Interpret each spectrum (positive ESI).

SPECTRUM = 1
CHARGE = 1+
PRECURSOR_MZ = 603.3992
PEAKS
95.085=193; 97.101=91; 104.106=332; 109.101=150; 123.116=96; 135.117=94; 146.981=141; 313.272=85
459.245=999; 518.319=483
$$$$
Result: Small ions: 135.117 C10H15+, 123.116 C9H15+, 109.101 C8H13+, 104.106 C5H14NO+, 97.101 C7H13+, 95.085 C7H11+. Commonly read as 104.106 (choline), though other structures fit. tR 15.7 min.

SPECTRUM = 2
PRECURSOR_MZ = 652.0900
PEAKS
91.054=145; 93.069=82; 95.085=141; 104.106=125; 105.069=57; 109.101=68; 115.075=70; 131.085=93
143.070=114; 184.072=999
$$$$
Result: Formula candidates: C30H22NO16+ 0.69. Assuming C30H22NO16+: fragment formulas: 131.085 C10H11+, 105.069 C8H9+, 93.069 C7H9+, 91.054 C7H7+. tR 15.8 min.

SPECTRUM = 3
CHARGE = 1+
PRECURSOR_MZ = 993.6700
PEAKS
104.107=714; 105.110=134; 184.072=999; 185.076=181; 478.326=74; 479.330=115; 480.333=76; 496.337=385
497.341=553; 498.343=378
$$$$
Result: Tentative composition C48H101N2O14P2+. What was isolated is the M+2 isotope of that ion. (p = 0.67). tR 16.0 min.

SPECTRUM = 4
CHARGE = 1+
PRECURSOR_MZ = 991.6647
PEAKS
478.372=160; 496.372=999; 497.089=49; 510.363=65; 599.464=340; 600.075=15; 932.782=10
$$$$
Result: Composition C48H101N2O14P2+; not identified further. This scan alone may not settle the call. (p = 0.97). tR 16.1 min.
Peak formulas, by exact mass: m/z 510.363 C25H52NO9+ | m/z 496.372 C25H55NO6P+

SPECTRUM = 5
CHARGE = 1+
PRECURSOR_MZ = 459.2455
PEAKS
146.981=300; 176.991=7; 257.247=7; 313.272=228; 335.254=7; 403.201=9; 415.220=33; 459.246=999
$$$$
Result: Tentatively C=COP(=O)(O)OCC(O)COC(=O)CCCCCCCCCCCCCCC or a related isomer (C21H41O7P, [M+Na]+). (p = 0.51). tR 16.2 min.
Candidates for C21H41O7P [M+Na]+, with the chance of each: 0.25 C=COP(=O)(O)OCC(O)COC(=O)CCCCCCCCCCCCCCC | 0.10 CCCCCCCCCCCCCCCC(=O)OCC(O)COP1(=O)OCCO1 (in silico) | 0.65 something else
Peak formulas, by exact mass: m/z 459.246 C21H41NaO7P+ (precursor) | m/z 415.220 C19H37NaO6P+ (loss of C2H4O) | m/z 313.272 C19H37O3+ | m/z 146.981 C2H5NaO4P+

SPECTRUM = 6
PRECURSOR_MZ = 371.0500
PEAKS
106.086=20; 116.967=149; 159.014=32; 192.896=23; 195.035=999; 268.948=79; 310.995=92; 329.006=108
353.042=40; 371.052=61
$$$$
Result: Formula candidates: C15H16FN2O4S2+ 0.36. tR 16.4 min.

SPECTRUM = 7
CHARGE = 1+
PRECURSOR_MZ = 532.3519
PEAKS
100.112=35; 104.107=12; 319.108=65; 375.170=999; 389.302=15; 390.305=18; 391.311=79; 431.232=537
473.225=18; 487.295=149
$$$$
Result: Formula candidates: C31H51NO4P+ 0.43. Neutral losses: C2H7N to 487.295. tR 16.4 min.

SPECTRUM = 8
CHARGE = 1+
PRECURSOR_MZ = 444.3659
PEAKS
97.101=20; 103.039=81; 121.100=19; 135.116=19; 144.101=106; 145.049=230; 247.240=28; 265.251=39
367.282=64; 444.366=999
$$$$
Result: Tentatively the lipid CAR 18:0;O (C25H49NO5, [M+H]+). (p = 0.51). tR 16.7 min.
Peak formulas, by exact mass: m/z 444.366 C25H50NO5+ (precursor) | m/z 367.282 C22H39O4+ (loss of C3H11NO) | m/z 265.251 C18H33O+ | m/z 145.049 C6H9O4+ | m/z 144.101 C7H14NO2+ | m/z 135.116 C10H15+ | m/z 121.100 C9H13+ | m/z 103.039 C4H7O3+ | m/z 97.101 C7H13+

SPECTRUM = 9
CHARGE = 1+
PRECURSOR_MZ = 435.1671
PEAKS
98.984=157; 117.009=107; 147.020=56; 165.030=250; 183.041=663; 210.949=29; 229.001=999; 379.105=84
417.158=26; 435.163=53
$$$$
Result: C19H33O7P2+; most likely C19H32O7P2 as [M+H]+. No structure assigned. (p = 0.81). tR 16.7 min.
Candidates for C19H32O7P2 [M+H]+, with the chance of each: 0.18 CC(C)(C)c1ccc(OP2OCC(CO)(COP(O)O)CO2)c(C(C)(C)C)c1 (in silico) | 0.82 something else
Peak formulas, by exact mass: m/z 435.163 C19H33O7P2+ (precursor) | m/z 379.105 C15H25O7P2+ (loss of C4H8) | m/z 229.001 C5H11O6P2+ | m/z 165.030 C5H10O4P+ | m/z 147.020 C5H8O3P+ | m/z 98.984 H4O4P+

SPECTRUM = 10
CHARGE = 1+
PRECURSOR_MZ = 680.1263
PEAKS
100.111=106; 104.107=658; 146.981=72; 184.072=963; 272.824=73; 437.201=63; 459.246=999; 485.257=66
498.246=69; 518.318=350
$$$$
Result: Small ions: 104.107 C5H14NO+, 100.111 C6H14N+. Commonly read as 104.107 (choline), though other structures fit. tR 16.8 min.

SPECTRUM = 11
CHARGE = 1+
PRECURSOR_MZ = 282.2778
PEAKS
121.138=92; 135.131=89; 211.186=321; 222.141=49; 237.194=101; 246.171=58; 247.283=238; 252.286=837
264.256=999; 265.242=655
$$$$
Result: Composition C18H36NO+; not identified further. This scan alone may not settle the call. Some main peaks are unassigned, so the spectrum may be mixed. tR 17.1 min.

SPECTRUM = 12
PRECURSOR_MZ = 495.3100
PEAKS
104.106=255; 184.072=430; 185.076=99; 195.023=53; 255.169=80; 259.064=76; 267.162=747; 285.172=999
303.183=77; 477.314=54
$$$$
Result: Small ions: 104.106 C5H14NO+. Commonly read as 104.106 (choline), though other structures fit. tR 17.2 min.

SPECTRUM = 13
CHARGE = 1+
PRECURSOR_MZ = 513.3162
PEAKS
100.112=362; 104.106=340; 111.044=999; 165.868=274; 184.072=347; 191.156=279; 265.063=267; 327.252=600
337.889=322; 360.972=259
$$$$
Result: Small ions: 111.044 C6H7O2+, 104.106 C5H14NO+, 100.112 C6H14N+. Commonly read as 104.106 (choline), though other structures fit. tR 17.2 min.

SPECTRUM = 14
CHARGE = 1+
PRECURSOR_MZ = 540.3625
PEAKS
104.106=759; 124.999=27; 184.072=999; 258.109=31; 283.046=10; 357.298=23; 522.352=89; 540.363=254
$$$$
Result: C26H55NO8P+; most likely C26H54NO8P as [M+H]+. No structure assigned. (p = 0.91). tR 17.3 min.
Peak formulas, by exact mass: m/z 540.363 C26H55NO8P+ (precursor) | m/z 522.352 C26H53NO7P+ (loss of H2O) | m/z 184.072 C5H15NO4P+ | m/z 104.106 C5H14NO+

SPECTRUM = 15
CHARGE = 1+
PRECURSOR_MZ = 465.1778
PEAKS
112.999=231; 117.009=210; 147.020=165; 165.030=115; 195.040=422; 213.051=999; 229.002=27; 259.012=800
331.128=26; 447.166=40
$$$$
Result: Formula candidates: C20H35O8P2+ 0.47. tR 17.4 min.

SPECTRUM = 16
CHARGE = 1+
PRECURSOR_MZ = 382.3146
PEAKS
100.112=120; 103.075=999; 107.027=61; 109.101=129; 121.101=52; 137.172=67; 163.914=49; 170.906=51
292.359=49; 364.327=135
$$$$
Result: Small ions: 121.101 C9H13+, 109.101 C8H13+, 103.075 C5H11O2+, 100.112 C6H14N+. tR 17.4 min.

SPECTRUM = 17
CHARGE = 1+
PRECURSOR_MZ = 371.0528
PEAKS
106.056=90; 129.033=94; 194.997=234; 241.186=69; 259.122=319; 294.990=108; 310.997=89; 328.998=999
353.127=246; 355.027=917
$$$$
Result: Reads as metal adduct ion. This scan alone may not settle the call. (p = 0.76). tR 17.5 min.

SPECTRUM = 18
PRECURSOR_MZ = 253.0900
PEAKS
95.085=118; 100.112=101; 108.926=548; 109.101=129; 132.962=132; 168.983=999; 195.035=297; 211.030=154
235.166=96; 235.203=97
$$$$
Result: Small ions: 109.101 C8H13+, 95.085 C7H11+. tR 17.6 min.

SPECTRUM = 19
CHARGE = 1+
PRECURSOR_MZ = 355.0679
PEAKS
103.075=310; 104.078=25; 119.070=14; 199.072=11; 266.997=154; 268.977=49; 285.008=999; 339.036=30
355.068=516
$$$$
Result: Reads as siloxane background ion. (p = 0.95). tR 17.8 min.

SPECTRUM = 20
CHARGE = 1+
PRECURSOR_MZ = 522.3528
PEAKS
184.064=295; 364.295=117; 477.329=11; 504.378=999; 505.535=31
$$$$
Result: Tentative composition C26H53NO7P+. Some main peaks are unassigned, so the spectrum may be mixed. tR 17.8 min.

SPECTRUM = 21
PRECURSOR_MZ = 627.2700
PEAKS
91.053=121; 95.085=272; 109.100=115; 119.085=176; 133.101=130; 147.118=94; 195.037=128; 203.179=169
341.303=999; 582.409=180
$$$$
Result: Small ions: 133.101 C10H13+, 119.085 C9H11+, 109.100 C8H13+, 95.085 C7H11+, 91.053 C7H7+. tR 18.2 min.

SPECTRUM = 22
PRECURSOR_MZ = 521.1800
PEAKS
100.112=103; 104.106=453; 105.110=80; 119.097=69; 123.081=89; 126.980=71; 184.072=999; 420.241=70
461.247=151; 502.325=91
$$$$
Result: Small ions: 104.106 C5H14NO+, 100.112 C6H14N+. Commonly read as 104.106 (choline), though other structures fit. tR 18.3 min.

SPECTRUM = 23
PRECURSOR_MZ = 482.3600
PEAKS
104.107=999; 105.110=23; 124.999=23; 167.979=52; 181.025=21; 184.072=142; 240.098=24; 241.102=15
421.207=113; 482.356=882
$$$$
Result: Probably LPC O-16:0, C24H52NO6P, as [M+H]+. (p = 0.82). tR 18.4 min.
Peak formulas, by exact mass: m/z 482.356 C24H53NO6P+ (precursor) | m/z 184.072 C5H15NO4P+ | m/z 104.107 C5H14NO+

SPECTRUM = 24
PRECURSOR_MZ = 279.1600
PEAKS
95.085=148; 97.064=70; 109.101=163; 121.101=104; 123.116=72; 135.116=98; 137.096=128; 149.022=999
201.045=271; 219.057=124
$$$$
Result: Formula candidates: C13H27O4S+ 0.38. Small ions: 137.096 C9H13O+, 135.116 C10H15+, 123.116 C9H15+, 121.101 C9H13+, 109.101 C8H13+, 97.064 C6H9O+, 95.085 C7H11+. tR 18.5 min.

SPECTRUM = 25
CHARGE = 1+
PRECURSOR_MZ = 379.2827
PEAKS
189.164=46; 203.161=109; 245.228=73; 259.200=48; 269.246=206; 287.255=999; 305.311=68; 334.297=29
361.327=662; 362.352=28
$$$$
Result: Composition C23H39O4+; not identified further. This scan alone may not settle the call. Some main peaks are unassigned, so the spectrum may be mixed. tR 18.6 min.

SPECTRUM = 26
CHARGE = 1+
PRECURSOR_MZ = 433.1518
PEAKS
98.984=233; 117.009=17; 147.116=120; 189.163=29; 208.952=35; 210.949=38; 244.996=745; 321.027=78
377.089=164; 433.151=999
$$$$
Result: Neutral losses: C4H8 to 377.089. Small ions: 147.116 C11H15+. tR 18.7 min.

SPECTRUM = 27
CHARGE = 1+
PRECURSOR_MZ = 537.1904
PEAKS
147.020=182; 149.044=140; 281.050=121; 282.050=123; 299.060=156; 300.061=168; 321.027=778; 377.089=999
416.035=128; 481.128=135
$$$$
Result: Neutral losses: C4H8 to 481.128. Small ions: 149.044 C5H9O5+. tR 19.0 min.

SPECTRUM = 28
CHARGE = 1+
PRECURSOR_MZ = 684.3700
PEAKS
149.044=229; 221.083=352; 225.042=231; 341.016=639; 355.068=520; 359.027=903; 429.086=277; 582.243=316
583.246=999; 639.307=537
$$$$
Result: Reads as siloxane background ion. (p = 0.95). tR 19.5 min.

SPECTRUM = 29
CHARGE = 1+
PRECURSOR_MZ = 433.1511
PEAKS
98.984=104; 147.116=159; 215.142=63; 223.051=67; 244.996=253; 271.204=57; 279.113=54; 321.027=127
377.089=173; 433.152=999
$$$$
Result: Formula candidates: C24H27NaO4P+ 0.17. Neutral losses: C4H8 to 377.089. Small ions: 147.116 C11H15+. tR 19.8 min.

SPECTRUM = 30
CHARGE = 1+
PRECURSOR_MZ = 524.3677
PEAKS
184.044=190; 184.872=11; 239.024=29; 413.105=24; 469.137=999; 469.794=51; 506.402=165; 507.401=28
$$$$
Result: Composition C26H55NO7P+; not identified further. Some main peaks are unassigned, so the spectrum may be mixed. tR 20.0 min.

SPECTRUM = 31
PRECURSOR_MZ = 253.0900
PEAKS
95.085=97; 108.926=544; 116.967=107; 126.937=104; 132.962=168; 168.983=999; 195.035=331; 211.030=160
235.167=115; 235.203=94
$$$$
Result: Small ions: 95.085 C7H11+. tR 20.5 min.

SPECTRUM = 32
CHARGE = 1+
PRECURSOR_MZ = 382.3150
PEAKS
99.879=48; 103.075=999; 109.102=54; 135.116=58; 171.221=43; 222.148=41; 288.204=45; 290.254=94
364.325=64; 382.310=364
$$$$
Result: Small ions: 135.116 C10H15+, 103.075 C5H11O2+. tR 20.8 min.

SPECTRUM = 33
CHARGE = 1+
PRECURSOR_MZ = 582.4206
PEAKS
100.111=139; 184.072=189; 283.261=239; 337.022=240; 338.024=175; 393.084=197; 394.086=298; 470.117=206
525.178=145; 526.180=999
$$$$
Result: Small ions: 100.111 C6H14N+. tR 21.1 min.

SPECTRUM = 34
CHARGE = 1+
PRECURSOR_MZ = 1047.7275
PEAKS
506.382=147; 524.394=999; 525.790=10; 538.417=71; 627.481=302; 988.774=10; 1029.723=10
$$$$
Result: Composition C52H109N2O14P2+; not identified further. This scan alone may not settle the call. Some main peaks are unassigned, so the spectrum may be mixed. tR 21.2 min.

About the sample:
Sample origin: Mus musculus
Instrument: LTQ Orbitrap Velos
Run details: material: lung; method: lipidomics LC-MS/MS positive mode, LTQ Orbitrap Velos; time: 4 days
Study: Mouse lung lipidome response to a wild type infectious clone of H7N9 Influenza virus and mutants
